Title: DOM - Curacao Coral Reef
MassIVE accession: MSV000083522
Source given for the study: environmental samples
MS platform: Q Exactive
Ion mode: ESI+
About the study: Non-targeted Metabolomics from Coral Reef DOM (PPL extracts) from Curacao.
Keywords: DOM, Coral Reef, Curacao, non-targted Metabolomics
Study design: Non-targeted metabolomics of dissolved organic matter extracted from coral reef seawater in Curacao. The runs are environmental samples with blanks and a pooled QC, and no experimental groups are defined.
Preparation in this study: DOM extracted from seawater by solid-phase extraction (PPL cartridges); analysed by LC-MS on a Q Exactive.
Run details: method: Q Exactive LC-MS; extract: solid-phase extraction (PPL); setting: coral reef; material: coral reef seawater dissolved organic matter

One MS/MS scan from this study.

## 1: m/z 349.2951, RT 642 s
87.044,1000 C4H7O2+|81.070,521 C6H9+|145.122,463 C8H17O2+|146.126,436|95.086,430 C7H11+|109.101,359 C8H13+|89.060,335|121.101,331 C9H13+|88.047,288|119.086,280 C9H11+|107.085,276 C8H11+|83.086,259 C6H11+|93.070,255 C7H9+|133.101,225 C10H13+|133.086,225|123.081,219 C8H11O+|123.117,200 C9H15+|105.070,189 C8H9+|135.080,184 C9H11O+|135.117,173 C10H15+|83.049,172 C5H7O+|159.117,169 C12H15+|179.144,164 C12H19O+|171.139,163 C10H19O2+|151.111,161 C10H15O+|127.075,161 C7H11O2+|317.211,157|109.064,147 C7H9O+
-> Tentative composition C19H41O5+. (p = 0.72)
